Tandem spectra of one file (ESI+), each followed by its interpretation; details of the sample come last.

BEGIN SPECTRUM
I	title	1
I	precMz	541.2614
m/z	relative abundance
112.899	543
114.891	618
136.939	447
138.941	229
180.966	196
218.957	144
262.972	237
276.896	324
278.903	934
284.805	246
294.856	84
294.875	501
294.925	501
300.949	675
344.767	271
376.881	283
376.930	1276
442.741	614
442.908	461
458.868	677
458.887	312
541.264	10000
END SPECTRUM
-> Ion formula probably C22H46KO12+. This ion alone may not settle the call. Elutes at 22 s.

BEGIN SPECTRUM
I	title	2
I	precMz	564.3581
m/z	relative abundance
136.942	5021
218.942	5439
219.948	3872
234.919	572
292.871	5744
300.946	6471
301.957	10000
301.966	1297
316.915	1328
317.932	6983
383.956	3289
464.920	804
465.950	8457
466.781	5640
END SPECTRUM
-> The ion is C24H54NO13+. A better scan would help confirm this. Some main peaks are unassigned, so the spectrum may be mixed. Elutes at 22 s.

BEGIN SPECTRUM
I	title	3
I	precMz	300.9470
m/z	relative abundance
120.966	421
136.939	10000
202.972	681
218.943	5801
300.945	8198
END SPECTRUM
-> Reads as inorganic or metal-containing ion. Elutes at 23 s.

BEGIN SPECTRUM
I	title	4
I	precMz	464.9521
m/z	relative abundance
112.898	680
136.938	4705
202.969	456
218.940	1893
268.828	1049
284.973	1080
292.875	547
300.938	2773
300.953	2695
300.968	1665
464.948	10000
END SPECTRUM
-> Reads as inorganic or metal-containing ion. Elutes at 24 s.

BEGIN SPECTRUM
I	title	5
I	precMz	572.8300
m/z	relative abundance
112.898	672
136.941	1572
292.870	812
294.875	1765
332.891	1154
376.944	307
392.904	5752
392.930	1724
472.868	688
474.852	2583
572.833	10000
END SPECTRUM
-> Reads as inorganic or metal-containing ion. Elutes at 24 s.

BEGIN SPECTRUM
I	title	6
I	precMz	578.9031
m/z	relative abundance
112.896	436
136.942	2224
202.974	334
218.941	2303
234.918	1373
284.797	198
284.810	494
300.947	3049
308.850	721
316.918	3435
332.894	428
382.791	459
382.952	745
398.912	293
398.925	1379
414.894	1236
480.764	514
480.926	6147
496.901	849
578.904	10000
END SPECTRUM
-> Reads as inorganic or metal-containing ion. Elutes at 25 s.

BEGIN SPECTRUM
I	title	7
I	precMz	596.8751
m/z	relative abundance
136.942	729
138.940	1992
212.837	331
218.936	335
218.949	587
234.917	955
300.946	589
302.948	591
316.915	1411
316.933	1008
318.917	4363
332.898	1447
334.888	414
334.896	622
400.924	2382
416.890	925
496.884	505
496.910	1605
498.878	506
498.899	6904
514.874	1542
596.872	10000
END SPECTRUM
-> Reads as inorganic or metal-containing ion. A better scan would help confirm this. Elutes at 25 s.

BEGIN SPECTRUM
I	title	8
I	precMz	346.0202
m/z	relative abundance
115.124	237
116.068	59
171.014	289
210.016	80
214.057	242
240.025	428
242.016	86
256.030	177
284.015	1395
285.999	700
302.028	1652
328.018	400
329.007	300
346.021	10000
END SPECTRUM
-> Neutral losses: C2H4O2 to 285.999. Fragments with one fitting formula: 115.124 C6H15N2+. Formula: undetermined. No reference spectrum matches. Elutes at 26 s.

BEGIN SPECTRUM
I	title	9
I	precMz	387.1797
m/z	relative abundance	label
93.074	243
103.053	341	C8H7+
105.070	3108	C8H9+
127.036	284
176.873	446
327.076	759
387.180	10000	C22H27O6+ (precursor)
END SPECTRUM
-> C22H27O6+; most likely C22H26O6 as [M+H]+. No structure assigned. A better scan would help confirm this. Elutes at 27 s.
Candidates for C22H26O6 [M+H]+, with the chance of each: 46% Cc1ccc(C2OC3COC(c4ccc(C)cc4)OC3C(C(O)CO)O2)cc1; 5% Cc1ccc(C2OCC(C3OC(c4ccc(C)cc4)OC3C(O)CO)O2)cc1; 3% Cc1ccc(C2OCC(C(O)C(O)C3COC(c4ccc(C)cc4)O3)O2)cc1; 46% something else

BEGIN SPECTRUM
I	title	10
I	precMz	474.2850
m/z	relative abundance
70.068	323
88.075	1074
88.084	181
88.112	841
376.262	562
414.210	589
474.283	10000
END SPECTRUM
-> Fragments with one fitting formula: 88.112 C5H14N+, 88.075 C4H10NO+. Formula: undetermined. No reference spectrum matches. Elutes at 29 s.

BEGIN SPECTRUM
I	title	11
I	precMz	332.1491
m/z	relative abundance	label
105.037	1021
149.059	10000	C9H9O2+ (piece *CCOC(=O)c1ccccc1)
315.121	3657
332.150	1283	C18H22NO5+ (precursor)
END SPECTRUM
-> Likely Diethylene glycol dibenzoate, O=C(OCCOCCOC(=O)c1ccccc1)c1ccccc1 (C18H18O5, [M+NH4]+). Likely class: Benzene and substituted derivatives. Elutes at 36 s.
Candidates for C18H18O5 [M+NH4]+, with the chance of each: 87% Diethylene glycol dibenzoate, O=C(OCCOCCOC(=O)c1ccccc1)c1ccccc1; 13% something else

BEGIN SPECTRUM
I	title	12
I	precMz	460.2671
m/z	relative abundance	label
119.089	1526
281.141	384	C18H19NO2+•
415.211	3650	C24H31O6+ loss of C2H7N
460.269	10000	C26H38NO6+ (precursor)
END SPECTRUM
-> Ion formula probably C26H38NO6+. Elutes at 37 s.

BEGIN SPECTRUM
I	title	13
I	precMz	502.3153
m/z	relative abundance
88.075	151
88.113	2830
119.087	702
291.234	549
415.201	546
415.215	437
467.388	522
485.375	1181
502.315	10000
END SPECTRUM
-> Fragments with one fitting formula: 88.113 C5H14N+, 88.075 C4H10NO+. Formula: undetermined. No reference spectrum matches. Elutes at 45 s.

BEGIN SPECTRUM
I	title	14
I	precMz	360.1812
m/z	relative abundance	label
105.036	2048
163.077	10000	C10H11O2+ loss of C10H15NO3
343.160	3455
360.183	1517	C20H26NO5+ (precursor)
END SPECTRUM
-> Tentatively Di(propylene glycol) dibenzoate, CC(COCC(C)OC(=O)c1ccccc1)OC(=O)c1ccccc1 or a related isomer (C20H22O5, [M+NH4]+). Elutes at 55 s.
Candidates for C20H22O5 [M+NH4]+, with the chance of each: 40% Di(propylene glycol) dibenzoate, CC(COCC(C)OC(=O)c1ccccc1)OC(=O)c1ccccc1; 8% 3-(3-benzoyloxypropoxy)propyl benzoate, O=C(OCCCOCCCOC(=O)c1ccccc1)c1ccccc1; 4% 2-(2-benzoyloxypropoxy)propyl benzoate, CC(COC(=O)c1ccccc1)OCC(C)OC(=O)c1ccccc1; 3% 2-(1-benzoyloxypropan-2-yloxy)propyl benzoate, CC(COC(=O)c1ccccc1)OC(C)COC(=O)c1ccccc1; 45% something else

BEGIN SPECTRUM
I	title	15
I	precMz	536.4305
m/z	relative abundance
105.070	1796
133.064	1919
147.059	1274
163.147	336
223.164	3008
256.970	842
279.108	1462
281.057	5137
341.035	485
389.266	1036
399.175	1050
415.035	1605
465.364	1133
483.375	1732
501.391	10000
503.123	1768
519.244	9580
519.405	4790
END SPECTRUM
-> Neutral losses: NH3 to 519.405. Fragments with one fitting formula: 105.070 C8H9+. Formula: undetermined. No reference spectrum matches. Elutes at 60 s.

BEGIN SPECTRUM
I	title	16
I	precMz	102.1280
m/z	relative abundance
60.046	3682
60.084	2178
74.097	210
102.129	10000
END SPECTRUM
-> Ion formula probably C6H16N+. Elutes at 64 s.

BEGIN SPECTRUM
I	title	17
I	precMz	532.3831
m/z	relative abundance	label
165.091	298	C10H13O2+
177.122	309
403.234	1455	C20H35O8+ loss of C8H19N
471.332	944	C26H47O7+ loss of C2H7NO
473.212	252
515.361	3008	C28H51O8+ loss of NH3
532.389	10000	C28H54NO8+ (precursor)
END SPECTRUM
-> Tentatively CC(C)(C)CC(C)(C)c1ccc(OCCOCCOCCOCCOCCOCCOCCO)cc1 (C28H50O8, [M+NH4]+). Likely class: Benzene and substituted derivatives. A better scan would help confirm this. Elutes at 66 s.
Candidates for C28H50O8 [M+NH4]+, with the chance of each: 63% CC(C)(C)CC(C)(C)c1ccc(OCCOCCOCCOCCOCCOCCOCCO)cc1; 4% CCCCCC(C)(C)c1ccc(OCCOCCOCCOCCOCCOCCOCCO)cc1; 33% something else

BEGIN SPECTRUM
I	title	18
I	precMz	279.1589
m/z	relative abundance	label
98.976	421
121.029	448	C7H5O2+ loss of C9H18O2
149.024	10000	C8H5O3+ loss of C8H18O
158.997	505
159.031	635
167.036	367
205.089	1653
219.088	665
279.159	3372	C16H23O4+ (precursor)
END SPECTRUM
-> Tentatively Diisobutyl phthalate, CC(C)COC(=O)c1ccccc1C(=O)OCC(C)C or a related isomer (C16H22O4, [M+H]+). Likely class: Benzene and substituted derivatives. Elutes at 67 s.
Candidates for C16H22O4 [M+H]+, with the chance of each: 30% Dibutyl phthalate, CCCCOC(=O)c1ccccc1C(=O)OCCCC; 13% Diisobutyl phthalate, CC(C)COC(=O)c1ccccc1C(=O)OCC(C)C; 4% Butyl isobutyl phthalate, CCCCOC(=O)c1ccccc1C(=O)OCC(C)C; 53% something else

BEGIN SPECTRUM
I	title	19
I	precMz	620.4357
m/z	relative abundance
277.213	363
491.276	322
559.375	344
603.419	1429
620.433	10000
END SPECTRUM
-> The ion is C32H62NO10+. A better scan would help confirm this. Elutes at 69 s.

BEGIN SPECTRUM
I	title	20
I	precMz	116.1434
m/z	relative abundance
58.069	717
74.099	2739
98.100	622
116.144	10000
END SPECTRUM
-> The ion is C7H18N+. Elutes at 72 s.

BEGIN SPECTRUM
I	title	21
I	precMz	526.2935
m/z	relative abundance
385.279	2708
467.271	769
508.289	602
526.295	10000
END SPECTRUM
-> The ion is C27H45NO7P+. A better scan would help confirm this. Elutes at 73 s.

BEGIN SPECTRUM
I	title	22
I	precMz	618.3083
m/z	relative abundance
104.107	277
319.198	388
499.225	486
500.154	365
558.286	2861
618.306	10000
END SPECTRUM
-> Neutral losses: C2H4O2 to 558.286. Fragments with one fitting formula: 104.107 C5H14NO+. Formula: undetermined. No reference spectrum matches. Elutes at 76 s.

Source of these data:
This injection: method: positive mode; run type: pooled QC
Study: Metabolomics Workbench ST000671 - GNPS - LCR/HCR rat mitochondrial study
Keywords: Metabolomics Workbench, ST000671, MS analysis
Repository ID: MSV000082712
